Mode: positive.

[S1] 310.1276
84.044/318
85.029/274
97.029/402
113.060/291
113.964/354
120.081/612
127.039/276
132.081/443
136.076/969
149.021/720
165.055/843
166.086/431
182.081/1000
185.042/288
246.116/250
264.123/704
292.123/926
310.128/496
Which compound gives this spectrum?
Tentative composition C15H20NO6+. A better scan would help confirm this. It comes off at 33 s.
Peak formulas, by exact mass: 310.128 precursor; 264.123 C14H18NO4+ (loss of CH2O2); 182.081 C9H12NO3+; 166.086 C9H12NO2+; 165.055 C9H9O3+; 136.076 C8H10NO+; 132.081 C9H10N+; 127.039 C6H7O3+; 120.081 C8H10N+; 113.060 C6H9O2+; 97.029 C5H5O2+; 85.029 C4H5O2+; 84.044 C4H6NO+

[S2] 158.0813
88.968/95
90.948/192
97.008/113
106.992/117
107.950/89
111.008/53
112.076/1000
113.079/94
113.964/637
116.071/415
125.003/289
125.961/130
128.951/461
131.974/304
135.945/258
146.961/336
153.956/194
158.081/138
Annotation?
Ion C7H12NO3+, likely [M+H]+ of C7H11NO3; structure open. Much of the strong signal is not assigned to this ion. It comes off at 31 s.

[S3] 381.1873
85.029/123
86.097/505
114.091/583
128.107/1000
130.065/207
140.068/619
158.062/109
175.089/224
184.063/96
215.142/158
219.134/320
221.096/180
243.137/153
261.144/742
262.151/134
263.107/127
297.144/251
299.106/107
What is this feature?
Tentative composition C15H29N2O9+. It comes off at 34 s.
Structure candidates for C15H28N2O9 [M+H]+, most likely first: CCC(C)C(NCC1(O)OCC(O)C(O)C1O)C(=O)NC(CO)C(=O)O: 9%; CC(C)CC(NC1OC(CO)C(O)C(O)C1O)C(=O)NC(CO)C(=O)O (in silico): 4%; other: 87%
Peak formulas, by exact mass: 297.144 C14H21N2O5+ (loss of CH8O4); 261.144 C11H21N2O5+; 219.134 C9H19N2O4+; 130.065 C9H8N+; 128.107 C7H14NO+; 114.091 C6H12NO+; 86.097 C5H12N+; 85.029 C4H5O2+

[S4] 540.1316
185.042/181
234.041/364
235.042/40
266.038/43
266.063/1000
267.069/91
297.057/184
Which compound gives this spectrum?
Tentative composition C21H27NNaO14+. This ion alone may not settle the call. It comes off at 34 s.
Peak formulas, by exact mass: 297.057 C11H14NaO8+; 266.063 C10H13NNaO6+; 234.041 C11H8NO5+; 185.042 C6H10NaO5+

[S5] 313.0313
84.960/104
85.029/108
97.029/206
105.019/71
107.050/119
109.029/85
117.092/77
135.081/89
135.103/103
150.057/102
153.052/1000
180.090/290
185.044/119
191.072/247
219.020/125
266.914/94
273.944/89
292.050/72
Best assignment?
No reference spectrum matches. No formula scored well. By mass alone: 117.092 C6H13O2+, 109.029 C6H5O2+, 107.050 C7H7O+, 105.019 C3H5O4+, 97.029 C5H5O2+, 85.029 C4H5O2+. It comes off at 34 s.

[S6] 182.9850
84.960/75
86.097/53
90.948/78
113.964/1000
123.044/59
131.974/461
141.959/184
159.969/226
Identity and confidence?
Likely inorganic or metal-containing ion. It comes off at 33 s.

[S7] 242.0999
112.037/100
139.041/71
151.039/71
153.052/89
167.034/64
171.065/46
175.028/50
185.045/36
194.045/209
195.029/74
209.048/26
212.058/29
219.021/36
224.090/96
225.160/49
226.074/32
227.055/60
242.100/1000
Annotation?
Tentative composition C9H17NNaO5+. It comes off at 35 s.

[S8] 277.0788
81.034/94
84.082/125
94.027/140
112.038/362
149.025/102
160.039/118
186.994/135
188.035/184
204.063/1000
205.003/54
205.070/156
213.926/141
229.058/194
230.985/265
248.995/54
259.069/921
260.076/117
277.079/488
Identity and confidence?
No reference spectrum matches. Formula candidates: C9H17N4O2S2+ 0.51. If right, neutral C9H16N4O2S2, [M+H]+. Under C9H17N4O2S2+: assigned ions: 259.069 C9H15N4OS2+, 229.058 C8H13N4S2+, 204.063 C7H14N3S2+, 81.034 C5H5O+. Precursor loses H2O to 259.069. It comes off at 35 s.

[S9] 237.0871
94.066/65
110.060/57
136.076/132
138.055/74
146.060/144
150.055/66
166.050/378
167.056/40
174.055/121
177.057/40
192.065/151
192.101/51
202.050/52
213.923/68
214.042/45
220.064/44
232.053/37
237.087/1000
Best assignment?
Tentatively Formylkynurenine, NC(CC(=O)c1ccccc1NC=O)C(=O)O or a related isomer (C11H12N2O4, [M+H]+). It comes off at 35 s.
Structure candidates for C11H12N2O4 [M+H]+, most likely first: Formylkynurenine, NC(CC(=O)c1ccccc1NC=O)C(=O)O: 33%; other: 67%
Peak formulas, by exact mass: 237.087 precursor; 202.050 C11H8NO3+ (loss of H2O + NH3); 192.065 C10H10NO3+ (loss of CH3NO); 174.055 C10H8NO2+ (loss of CH5NO2); 166.050 C8H8NO3+ (loss of C3H5NO); 150.055 C8H8NO2+ (loss of C3H5NO2); 146.060 C9H8NO+ (loss of C2H5NO3); 138.055 C7H8NO2+ (loss of C4H5NO2); 136.076 C8H10NO+; 110.060 C6H8NO+

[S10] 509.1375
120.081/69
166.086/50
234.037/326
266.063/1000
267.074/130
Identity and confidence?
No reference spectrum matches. Formula candidates: C26H25N2O7S+ 0.14. By mass alone: 120.081 C8H10N+. It comes off at 32 s.

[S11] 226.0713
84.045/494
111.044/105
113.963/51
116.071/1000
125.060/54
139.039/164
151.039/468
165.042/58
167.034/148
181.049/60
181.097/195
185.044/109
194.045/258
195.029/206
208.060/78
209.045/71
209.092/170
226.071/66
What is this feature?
Composition C10H12NO5+; not identified further. It comes off at 31 s.
Peak formulas, by exact mass: 226.071 precursor; 209.045 C10H9O5+ (loss of NH3); 208.060 C10H10NO4+ (loss of H2O); 195.029 C9H7O5+ (loss of CH5N); 194.045 C9H8NO4+ (loss of CH4O); 185.044 C8H9O5+ (loss of C2H3N); 181.049 C9H9O4+ (loss of CH3NO); 167.034 C8H7O4+ (loss of C2H5NO); 151.039 C8H7O3+ (loss of C2H5NO2); 139.039 C7H7O3+ (loss of C3H5NO2); 125.060 C7H9O2+; 111.044 C6H7O2+; 84.045 C4H6NO+

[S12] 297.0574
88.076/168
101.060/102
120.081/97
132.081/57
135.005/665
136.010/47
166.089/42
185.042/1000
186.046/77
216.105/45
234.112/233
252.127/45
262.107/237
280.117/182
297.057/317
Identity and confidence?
Ion C11H14NaO8+, likely [M+Na]+ of C11H14O8; structure open. A better scan would help confirm this. It comes off at 32 s.
Structure candidates for C11H14O8 [M+Na]+, most likely first: Erigeroside, O=c1ccocc1OC1OC(CO)C(O)C(O)C1O: 10%; O=C(OC1OC(CO)C(O)C(O)C1O)c1ccco1 (in silico): 5%; other: 85%
Peak formulas, by exact mass: 297.057 precursor; 185.042 C6H10NaO5+; 135.005 C5H4NaO3+; 101.060 C5H9O2+

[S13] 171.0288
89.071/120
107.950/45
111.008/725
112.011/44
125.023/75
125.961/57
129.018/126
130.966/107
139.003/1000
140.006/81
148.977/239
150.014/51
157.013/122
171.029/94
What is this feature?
Ion C7H7O5+, likely [M+H]+ of C7H6O5; structure open. It comes off at 34 s.
Structure candidates for C7H6O5 [M+H]+, most likely first: methyl 2-(2,5-dioxofuran-3-yl)acetate, COC(=O)CC1=CC(=O)OC1=O: 35%; other: 65%
Peak formulas, by exact mass: 171.029 precursor; 157.013 C6H5O5+ (loss of CH2); 129.018 C5H5O4+ (loss of C2H2O); 125.023 C6H5O3+ (loss of CH2O2); 111.008 C5H3O3+ (loss of C2H4O2)

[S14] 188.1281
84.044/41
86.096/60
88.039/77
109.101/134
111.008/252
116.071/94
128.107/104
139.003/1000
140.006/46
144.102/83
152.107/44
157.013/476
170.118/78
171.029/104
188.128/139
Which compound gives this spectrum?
Tentative composition C9H18NO3+. Much of the strong signal is not assigned to this ion. It comes off at 33 s.

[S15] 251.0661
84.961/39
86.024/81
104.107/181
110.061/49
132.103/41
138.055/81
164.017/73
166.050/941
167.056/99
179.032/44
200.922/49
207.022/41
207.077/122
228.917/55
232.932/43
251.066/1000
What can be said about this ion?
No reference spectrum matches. Formula candidates: C11H11N2O5+ 0.33. Precursor loses CO2 to 207.077. By mass alone: 86.024 C3H4NO2+. It comes off at 35 s.

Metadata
Sample origin: Zea mays with Bacillus subtilis
Instrument: Q-Exactive
Preparation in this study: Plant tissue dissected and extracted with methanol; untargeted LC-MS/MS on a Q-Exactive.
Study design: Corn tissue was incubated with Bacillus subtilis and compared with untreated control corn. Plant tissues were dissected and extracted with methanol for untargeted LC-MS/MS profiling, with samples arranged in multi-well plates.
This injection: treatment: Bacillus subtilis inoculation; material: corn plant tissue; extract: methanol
Dataset: Corn-Bacillus Interaction V
